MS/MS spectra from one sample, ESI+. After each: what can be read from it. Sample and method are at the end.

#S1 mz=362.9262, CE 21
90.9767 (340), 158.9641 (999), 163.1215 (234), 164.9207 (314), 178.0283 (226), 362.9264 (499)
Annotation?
Likely inorganic or metal-containing ion. Confidence 0.65. Eluted at 22.8 min.

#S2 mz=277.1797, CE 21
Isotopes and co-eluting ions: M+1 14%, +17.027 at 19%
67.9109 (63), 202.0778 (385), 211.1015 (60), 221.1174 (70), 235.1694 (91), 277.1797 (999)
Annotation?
Ion formula C17H25O3+; adduct and structure open. This scan alone may not settle the call. Eluted at 22.8 min.

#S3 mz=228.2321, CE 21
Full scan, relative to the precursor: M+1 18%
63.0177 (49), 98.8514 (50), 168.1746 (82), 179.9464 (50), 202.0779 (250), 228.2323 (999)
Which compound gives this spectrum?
Ion formula C14H30NO+; adduct and structure open. This scan alone may not settle the call. Eluted at 22.8 min.

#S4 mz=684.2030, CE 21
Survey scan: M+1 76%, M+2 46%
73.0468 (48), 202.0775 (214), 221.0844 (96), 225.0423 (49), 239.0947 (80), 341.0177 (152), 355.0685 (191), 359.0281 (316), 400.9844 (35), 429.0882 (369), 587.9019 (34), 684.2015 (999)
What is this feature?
Likely siloxane background ion. Confidence 0.95. Eluted at 22.8 min.

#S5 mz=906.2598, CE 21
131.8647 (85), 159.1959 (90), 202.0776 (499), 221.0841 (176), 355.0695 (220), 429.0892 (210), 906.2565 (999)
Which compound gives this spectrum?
Likely siloxane background ion. Confidence 0.95. Eluted at 22.8 min.

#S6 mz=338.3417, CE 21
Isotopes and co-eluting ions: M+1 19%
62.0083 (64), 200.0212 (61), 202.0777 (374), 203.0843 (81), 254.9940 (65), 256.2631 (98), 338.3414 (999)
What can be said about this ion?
Best ion formula, uncertain: C22H44NO+. This scan alone may not settle the call. Eluted at 22.8 min.

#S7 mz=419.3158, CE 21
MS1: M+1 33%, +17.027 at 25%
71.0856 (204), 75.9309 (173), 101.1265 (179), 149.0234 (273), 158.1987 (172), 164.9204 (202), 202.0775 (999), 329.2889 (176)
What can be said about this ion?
Best ion formula, uncertain: C26H43O4+. This scan alone may not settle the call. Eluted at 22.8 min.

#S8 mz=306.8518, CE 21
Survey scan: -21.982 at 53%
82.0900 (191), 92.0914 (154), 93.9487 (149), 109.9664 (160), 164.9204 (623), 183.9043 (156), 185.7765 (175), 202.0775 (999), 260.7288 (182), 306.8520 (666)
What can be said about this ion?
Likely inorganic or metal-containing ion. Confidence 0.65. Eluted at 22.8 min.

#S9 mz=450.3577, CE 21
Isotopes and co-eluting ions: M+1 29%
60.0808 (999, C3H10N+), 72.9662 (64), 73.0655 (61, C4H9O+), 100.0502 (57), 202.0776 (408), 317.3480 (60), 320.9551 (56), 402.7014 (61), 404.1022 (65), 450.3556 (116, C27H48NO4+ (precursor))
What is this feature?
Best ion formula, uncertain: C27H48NO4+. Confidence 0.51. Eluted at 22.9 min.

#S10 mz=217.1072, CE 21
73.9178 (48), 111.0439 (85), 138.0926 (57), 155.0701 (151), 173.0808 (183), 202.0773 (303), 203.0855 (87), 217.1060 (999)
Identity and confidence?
Best ion formula, uncertain: C10H17O5+. This spectrum alone may not be enough to confirm it. Eluted at 22.9 min.

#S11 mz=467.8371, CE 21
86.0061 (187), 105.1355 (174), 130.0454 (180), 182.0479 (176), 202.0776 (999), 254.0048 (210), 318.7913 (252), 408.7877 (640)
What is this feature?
Likely inorganic or metal-containing ion. Confidence 0.80. Eluted at 22.9 min.

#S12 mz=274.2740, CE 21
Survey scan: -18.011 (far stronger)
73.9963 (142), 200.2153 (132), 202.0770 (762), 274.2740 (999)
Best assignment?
Best ion formula, uncertain: C16H36NO2+. Eluted at 22.9 min.

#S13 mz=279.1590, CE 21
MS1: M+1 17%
57.0702 (76, C4H9+), 71.0854 (96, C5H11+), 149.0234 (999, C8H5O3+), 167.0335 (290, C8H7O4+), 168.8293 (62), 251.0703 (58), 273.7392 (66), 279.1588 (126, C16H23O4+ (precursor))
Identity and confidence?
Tentatively MEHP, CCCCC(CC)COC(=O)c1ccccc1C(=O)O (C16H22O4, [M+H]+). Likely class: Benzene and substituted derivatives. Confidence 0.66. Eluted at 22.9 min.
Structure candidates for C16H22O4 [M+H]+, most likely first: MEHP, CCCCC(CC)COC(=O)c1ccccc1C(=O)O 0.66; Octyl hydrogen phthalate, CCCCCCCCOC(=O)c1ccccc1C(=O)O 0.04; something else 0.30

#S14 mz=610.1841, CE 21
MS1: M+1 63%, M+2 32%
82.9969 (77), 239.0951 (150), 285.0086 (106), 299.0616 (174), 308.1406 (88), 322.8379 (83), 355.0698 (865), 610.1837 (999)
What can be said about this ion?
Likely siloxane background ion. This scan alone may not settle the call. Confidence 0.93. Eluted at 22.9 min.

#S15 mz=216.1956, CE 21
108.1026 (149), 116.0434 (156), 155.0711 (152), 177.0127 (140), 184.1702 (843, C11H22NO+), 198.1853 (999, C12H24NO+), 199.1345 (144), 204.1496 (143), 216.1956 (978, C12H26NO2+ (precursor))
Annotation?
Likely formula C12H25NO2 ([M+H]+, ion C12H26NO2+). This scan alone may not settle the call. Confidence 0.79. Eluted at 22.9 min.

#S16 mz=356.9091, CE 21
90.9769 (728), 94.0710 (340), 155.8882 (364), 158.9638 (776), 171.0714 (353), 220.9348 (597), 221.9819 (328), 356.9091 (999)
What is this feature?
Likely inorganic or metal-containing ion. Confidence 0.80. Eluted at 22.9 min.

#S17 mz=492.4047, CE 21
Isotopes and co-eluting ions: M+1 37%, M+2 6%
78.9222 (45), 102.1277 (999, C6H16N+), 158.9642 (63), 492.4045 (94, C30H54NO4+ (precursor))
Identity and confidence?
Tentatively CCCCCCNC(=O)CCC(C)C1CCC2C3C(O)CC4CC(O)CCC4(C)C3CC(O)C12C or a related isomer (C30H53NO4, [M+H]+). This scan alone may not settle the call. Confidence 0.67. Eluted at 22.9 min.
Structure candidates for C30H53NO4 [M+H]+, most likely first: CCCCCCNC(=O)CCC(C)C1CCC2C3C(O)CC4CC(O)CCC4(C)C3CC(O)C12C 0.36; CCCCCCNC(=O)CCC(C)C1CCC2C3C(O)C(O)C4CC(O)CCC4(C)C3CCC12C (in silico) 0.05; something else 0.59

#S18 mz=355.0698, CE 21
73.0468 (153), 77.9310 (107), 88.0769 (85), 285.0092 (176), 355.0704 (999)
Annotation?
Likely siloxane background ion. This scan alone may not settle the call. Confidence 0.93. Eluted at 22.9 min.

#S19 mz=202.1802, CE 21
170.1540 (388, C10H20NO+), 184.1697 (999, C11H22NO+), 200.0629 (190), 202.1798 (644, C11H24NO2+ (precursor))
Which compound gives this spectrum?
Likely formula C11H23NO2 ([M+H]+, ion C11H24NO2+). Confidence 0.89. Eluted at 22.9 min.
Structure candidates for C11H23NO2 [M+H]+, most likely first: 11-aminoundecanoicacid, NCCCCCCCCCCC(=O)O 0.15; something else 0.85

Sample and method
Species: Homo sapiens; human cytomegalovirus
Instrument: Thermo Orbitrap Exploris 240
Time: 72 hours post infection
Treatment: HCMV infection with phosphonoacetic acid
Material: cultured primary fibroblast cells
Method: positive mode, reversed phase C18
Dose: 100 ug/mL
Strain: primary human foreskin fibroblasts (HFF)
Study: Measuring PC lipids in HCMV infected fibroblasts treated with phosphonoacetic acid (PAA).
